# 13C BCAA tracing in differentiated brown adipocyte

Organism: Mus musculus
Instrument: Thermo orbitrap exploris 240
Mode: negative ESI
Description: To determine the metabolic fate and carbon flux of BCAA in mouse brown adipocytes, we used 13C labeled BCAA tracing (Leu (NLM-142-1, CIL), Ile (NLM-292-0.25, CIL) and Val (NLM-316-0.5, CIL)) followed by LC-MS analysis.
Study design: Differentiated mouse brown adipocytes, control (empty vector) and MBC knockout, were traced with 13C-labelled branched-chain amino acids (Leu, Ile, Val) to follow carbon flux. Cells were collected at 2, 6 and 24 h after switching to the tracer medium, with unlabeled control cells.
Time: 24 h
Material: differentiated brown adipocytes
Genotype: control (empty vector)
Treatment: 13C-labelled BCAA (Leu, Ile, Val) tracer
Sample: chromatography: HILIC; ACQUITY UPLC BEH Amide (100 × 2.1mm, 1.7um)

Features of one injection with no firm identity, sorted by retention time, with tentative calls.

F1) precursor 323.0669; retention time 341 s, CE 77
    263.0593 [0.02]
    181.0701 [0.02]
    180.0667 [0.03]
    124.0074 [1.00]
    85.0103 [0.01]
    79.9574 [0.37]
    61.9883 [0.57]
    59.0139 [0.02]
Tentative composition C9H15N4O7S-.
Peak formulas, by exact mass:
- m/z 124.0074 C2H6NO3S- (C7H9N3O4 lost)

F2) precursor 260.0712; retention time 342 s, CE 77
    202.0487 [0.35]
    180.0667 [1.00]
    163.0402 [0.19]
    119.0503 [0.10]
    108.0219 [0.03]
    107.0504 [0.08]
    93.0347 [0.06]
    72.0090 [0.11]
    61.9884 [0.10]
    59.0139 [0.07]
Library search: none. Formula: undetermined. Low-mass fragments fit 107.0504 C7H7O-, 93.0347 C6H5O-, 72.0090 C2H2NO2-, 59.0139 C2H3O2-.

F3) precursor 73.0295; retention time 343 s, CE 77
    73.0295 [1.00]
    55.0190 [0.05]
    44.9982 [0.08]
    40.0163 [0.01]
Ion C3H5O2-, likely [M-H]- of C3H6O2; structure open.
Peak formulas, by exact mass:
- m/z 44.9982 CHO2- (C2H4 lost)
- m/z 55.0190 C3H3O- (H2O lost)
- m/z 73.0295 C3H5O2- precursor
Candidates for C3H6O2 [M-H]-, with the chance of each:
- propionate, CCC(=O)O (0.24)
- Hydroxyacetone, CC(=O)CO (0.11)
- Lactaldehyde, CC(O)C=O (0.07)
- something else (0.58)

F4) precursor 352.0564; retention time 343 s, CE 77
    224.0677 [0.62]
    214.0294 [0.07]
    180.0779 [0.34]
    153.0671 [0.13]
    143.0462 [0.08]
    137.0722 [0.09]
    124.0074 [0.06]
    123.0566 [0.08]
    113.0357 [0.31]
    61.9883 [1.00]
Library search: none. Formula: undetermined. Low-mass fragments fit 153.0671 C7H9N2O2-, 143.0462 C5H7N2O3-, 137.0722 C7H9N2O-, 123.0566 C6H7N2O-, 113.0357 C4H5N2O2-.

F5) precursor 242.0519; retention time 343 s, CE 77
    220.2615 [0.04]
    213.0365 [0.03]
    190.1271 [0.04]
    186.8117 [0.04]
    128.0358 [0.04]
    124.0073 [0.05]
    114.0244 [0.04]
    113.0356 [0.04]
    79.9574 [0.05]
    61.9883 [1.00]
Tentative composition C6H12NO9-. A better scan would help confirm this.

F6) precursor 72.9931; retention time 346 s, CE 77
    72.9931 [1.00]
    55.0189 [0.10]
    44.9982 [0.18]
Composition C2HO3-; not identified further. Possibly formed in the source. The spectrum may be mixed.
Peak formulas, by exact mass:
- m/z 44.9982 CHO2- (CO lost)
- m/z 72.9931 C2HO3- precursor

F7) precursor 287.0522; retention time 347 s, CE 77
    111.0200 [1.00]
Ion C10H11N2O8-, likely [M-H]- of C10H12N2O8; structure open. A better scan would help confirm this.
Peak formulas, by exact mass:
- m/z 111.0200 C4H3N2O2- (C6H8O6 lost)
Candidates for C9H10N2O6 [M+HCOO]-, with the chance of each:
- uridine-5'-aldehyde, O=CC1OC(n2ccc(=O)[nH]c2=O)C(O)C1O (0.16)
- something else (0.84)

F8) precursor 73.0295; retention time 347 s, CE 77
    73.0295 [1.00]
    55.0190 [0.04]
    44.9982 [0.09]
Tentatively propionate, CCC(=O)O or a related isomer (C3H6O2, [M-H]-).
Peak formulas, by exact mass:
- m/z 44.9982 CHO2- (C2H4 lost)
- m/z 55.0190 C3H3O- (H2O lost)
- m/z 73.0295 C3H5O2- precursor
Candidates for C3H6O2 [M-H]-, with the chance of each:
- propionate, CCC(=O)O (0.31)
- Hydroxyacetone, CC(=O)CO (0.08)
- something else (0.61)
